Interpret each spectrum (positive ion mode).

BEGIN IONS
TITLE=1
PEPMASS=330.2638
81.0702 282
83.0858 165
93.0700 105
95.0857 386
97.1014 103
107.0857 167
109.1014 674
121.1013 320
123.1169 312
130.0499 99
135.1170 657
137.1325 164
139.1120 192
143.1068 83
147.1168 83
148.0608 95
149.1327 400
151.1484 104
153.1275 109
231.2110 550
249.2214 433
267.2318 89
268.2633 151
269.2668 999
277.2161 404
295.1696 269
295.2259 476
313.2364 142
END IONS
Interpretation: Ion C18H36NO4+, likely [M+NH4]+ of C18H32O4; structure open. (p = 0.94). Retention time: 9.7 min.
Assigned peaks: 81.0702: C6H9+; 83.0858: C6H11+; 93.0700: C7H9+; 95.0857: C7H11+; 97.1014: C7H13+; 107.0857: C8H11+; 109.1014: C8H13+; 121.1013: C9H13+; 123.1169: C9H15+; 135.1170: C10H15+; 137.1325: C10H17+; 139.1120: C9H15O+; 143.1068: C8H15O2+; 147.1168: C11H15+; 149.1327: C11H17+; 151.1484: C11H19+; 153.1275: C10H17O+; 231.2110: C17H27+; 249.2214: C17H29O+; 267.2318: C17H31O2+; 268.2633: C17H34NO+; 277.2161: C18H29O2+

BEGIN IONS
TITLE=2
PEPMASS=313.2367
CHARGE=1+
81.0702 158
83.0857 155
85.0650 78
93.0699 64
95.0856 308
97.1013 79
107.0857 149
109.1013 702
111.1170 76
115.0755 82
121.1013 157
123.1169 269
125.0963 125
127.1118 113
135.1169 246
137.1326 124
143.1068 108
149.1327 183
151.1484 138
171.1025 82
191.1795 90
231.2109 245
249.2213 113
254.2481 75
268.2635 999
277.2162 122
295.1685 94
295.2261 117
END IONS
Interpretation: Ion formula C18H33O4+; adduct and structure open. (p = 1.00). Retention time: 9.7 min.
Assigned peaks: 81.0702: C6H9+; 83.0857: C6H11+; 85.0650: C5H9O+; 93.0699: C7H9+; 95.0856: C7H11+; 97.1013: C7H13+; 107.0857: C8H11+; 109.1013: C8H13+; 111.1170: C8H15+; 115.0755: C6H11O2+; 121.1013: C9H13+; 123.1169: C9H15+; 125.0963: C8H13O+; 127.1118: C8H15O+; 135.1169: C10H15+; 137.1326: C10H17+; 143.1068: C8H15O2+; 149.1327: C11H17+; 151.1484: C11H19+; 171.1025: C9H15O3+; 191.1795: C14H23+; 231.2109: C17H27+; 249.2213: C17H29O+; 277.2162: C18H29O2+; 295.2261: C18H31O3+

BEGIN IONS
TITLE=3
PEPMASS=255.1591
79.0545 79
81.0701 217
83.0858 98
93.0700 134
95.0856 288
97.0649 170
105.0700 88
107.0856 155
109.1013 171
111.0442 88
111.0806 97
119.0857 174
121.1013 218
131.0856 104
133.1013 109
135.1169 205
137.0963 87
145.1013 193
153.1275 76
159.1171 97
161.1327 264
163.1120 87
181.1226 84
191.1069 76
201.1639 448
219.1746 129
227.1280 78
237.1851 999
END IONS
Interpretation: Ion formula C14H23O4+; adduct and structure open. (p = 0.97). Retention time: 9.7 min.
Assigned peaks: 79.0545: C6H7+; 81.0701: C6H9+; 83.0858: C6H11+; 93.0700: C7H9+; 95.0856: C7H11+; 97.0649: C6H9O+; 105.0700: C8H9+; 107.0856: C8H11+; 109.1013: C8H13+; 111.0442: C6H7O2+; 111.0806: C7H11O+; 119.0857: C9H11+; 121.1013: C9H13+; 131.0856: C10H11+; 133.1013: C10H13+; 135.1169: C10H15+; 137.0963: C9H13O+; 145.1013: C11H13+; 153.1275: C10H17O+; 159.1171: C12H15+; 161.1327: C12H17+; 163.1120: C11H15O+; 181.1226: C11H17O2+; 191.1069: C12H15O2+; 227.1280: C12H19O4+

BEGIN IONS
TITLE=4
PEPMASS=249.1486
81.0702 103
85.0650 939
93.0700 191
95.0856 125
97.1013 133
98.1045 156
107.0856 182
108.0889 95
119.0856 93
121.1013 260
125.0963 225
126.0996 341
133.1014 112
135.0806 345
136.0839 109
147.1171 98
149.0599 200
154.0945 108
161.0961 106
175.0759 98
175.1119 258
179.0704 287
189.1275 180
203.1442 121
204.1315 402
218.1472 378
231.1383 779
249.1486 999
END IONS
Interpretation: Ion C15H21O3+, likely [M+H]+ of C15H20O3; structure open. (p = 0.78). Retention time: 9.8 min.
Assigned peaks: 81.0702: C6H9+; 85.0650: C5H9O+; 93.0700: C7H9+; 95.0856: C7H11+; 97.1013: C7H13+; 107.0856: C8H11+; 119.0856: C9H11+; 121.1013: C9H13+; 125.0963: C8H13O+; 133.1014: C10H13+; 135.0806: C9H11O+; 147.1171: C11H15+; 149.0599: C9H9O2+; 161.0961: C11H13O+; 175.0759: C11H11O2+; 175.1119: C12H15O+; 179.0704: C10H11O3+; 189.1275: C13H17O+; 203.1442: C14H19O+; 231.1383: C15H19O2+; 249.1486: C15H21O3+ (precursor)

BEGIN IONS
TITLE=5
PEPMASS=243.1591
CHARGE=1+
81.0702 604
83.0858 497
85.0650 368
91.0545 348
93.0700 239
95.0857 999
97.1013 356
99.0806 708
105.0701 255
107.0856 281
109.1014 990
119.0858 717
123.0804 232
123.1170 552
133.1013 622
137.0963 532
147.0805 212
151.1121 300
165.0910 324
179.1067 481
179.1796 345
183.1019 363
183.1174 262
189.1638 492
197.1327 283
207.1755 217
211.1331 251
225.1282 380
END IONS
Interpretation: Ion C13H23O4+, likely [M+H]+ of C13H22O4; structure open. (p = 0.86). Retention time: 9.8 min.
Assigned peaks: 81.0702: C6H9+; 83.0858: C6H11+; 85.0650: C5H9O+; 91.0545: C7H7+; 93.0700: C7H9+; 95.0857: C7H11+; 97.1013: C7H13+; 99.0806: C6H11O+; 105.0701: C8H9+; 107.0856: C8H11+; 109.1014: C8H13+; 119.0858: C9H11+; 123.0804: C8H11O+; 123.1170: C9H15+; 133.1013: C10H13+; 137.0963: C9H13O+; 147.0805: C10H11O+; 151.1121: C10H15O+; 165.0910: C10H13O2+; 179.1067: C11H15O2+; 183.1019: C10H15O3+; 211.1331: C12H19O3+

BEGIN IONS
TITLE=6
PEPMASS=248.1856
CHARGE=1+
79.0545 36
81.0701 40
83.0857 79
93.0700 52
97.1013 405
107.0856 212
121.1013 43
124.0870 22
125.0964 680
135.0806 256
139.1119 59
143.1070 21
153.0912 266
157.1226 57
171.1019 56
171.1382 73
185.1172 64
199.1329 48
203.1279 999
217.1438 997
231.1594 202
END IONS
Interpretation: [M+NH4]+ of C12H22O4; a weak lead is 9-O-ethyl 1-O-methyl nonanedioate, CCOC(=O)CCCCCCCC(=O)OC or something close to it. (p = 0.50). Retention time: 9.8 min.
Assigned peaks: 83.0857: C6H11+; 93.0700: C7H9+; 97.1013: C7H13+; 107.0856: C8H11+; 121.1013: C9H13+; 125.0964: C8H13O+; 135.0806: C9H11O+; 139.1119: C9H15O+; 153.0912: C9H13O2+; 157.1226: C9H17O2+; 171.1019: C9H15O3+; 171.1382: C10H19O2+; 185.1172: C10H17O3+; 199.1329: C11H19O3+; 203.1279: C10H19O4+; 217.1438: C11H21O4+; 231.1594: C12H23O4+
Structure candidates for C12H22O4 [M+NH4]+, most likely first: 22% 9-O-ethyl 1-O-methyl nonanedioate, CCOC(=O)CCCCCCCC(=O)OC; 5% 10-ethoxy-10-oxodecanoic acid, CCOC(=O)CCCCCCCCC(=O)O; 73% something else

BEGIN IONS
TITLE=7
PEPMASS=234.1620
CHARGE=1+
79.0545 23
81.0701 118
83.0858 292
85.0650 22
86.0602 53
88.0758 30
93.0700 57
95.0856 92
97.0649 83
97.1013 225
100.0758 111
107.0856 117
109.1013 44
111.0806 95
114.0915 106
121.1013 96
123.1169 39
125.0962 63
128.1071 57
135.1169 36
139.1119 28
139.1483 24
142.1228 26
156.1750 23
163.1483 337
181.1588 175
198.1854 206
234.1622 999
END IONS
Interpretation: Ion formula probably C12H25ClNO+. (p = 0.79). Retention time: 9.8 min.
Assigned peaks: 79.0545: C6H7+; 81.0701: C6H9+; 83.0858: C6H11+; 85.0650: C5H9O+; 86.0602: C4H8NO+; 88.0758: C4H10NO+; 93.0700: C7H9+; 95.0856: C7H11+; 97.0649: C6H9O+; 97.1013: C7H13+; 100.0758: C5H10NO+; 107.0856: C8H11+; 109.1013: C8H13+; 111.0806: C7H11O+; 114.0915: C6H12NO+; 121.1013: C9H13+; 123.1169: C9H15+; 125.0962: C8H13O+; 128.1071: C7H14NO+; 139.1483: C10H19+; 142.1228: C8H16NO+; 156.1750: C10H22N+; 198.1854: C12H24NO+; 234.1622: C12H25ClNO+ (precursor)

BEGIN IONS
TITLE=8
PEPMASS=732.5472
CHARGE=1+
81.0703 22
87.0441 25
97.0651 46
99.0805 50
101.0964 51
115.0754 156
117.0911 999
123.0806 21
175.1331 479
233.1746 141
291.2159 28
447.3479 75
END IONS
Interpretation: [M+NH4]+ of C36H74O13, probably PPG (12), CC(O)COC(C)COC(C)COC(C)COC(C)COC(C)COC(C)COC(C)COC(C)COC(C)COC(C)COC(C)CO. Class: Organooxygen compounds. (p = 0.89). Retention time: 9.8 min.
Assigned peaks: 97.0651: C6H9O+; 99.0805: C6H11O+; 101.0964: C6H13O+; 115.0754: C6H11O2+; 117.0911: C6H13O2+; 175.1331: C9H19O3+; 233.1746: C12H25O4+
Structure candidates for C36H74O13 [M+NH4]+, most likely first: 89% PPG (12), CC(O)COC(C)COC(C)COC(C)COC(C)COC(C)COC(C)COC(C)COC(C)COC(C)COC(C)COC(C)CO; 11% something else

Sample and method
Source given for the study: environmental samples
Acquired on: Q-Exactive
Preparation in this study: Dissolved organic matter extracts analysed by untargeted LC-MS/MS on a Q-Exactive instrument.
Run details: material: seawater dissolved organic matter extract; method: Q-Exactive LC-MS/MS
Dataset: DOM Scripps Pier - 02162016
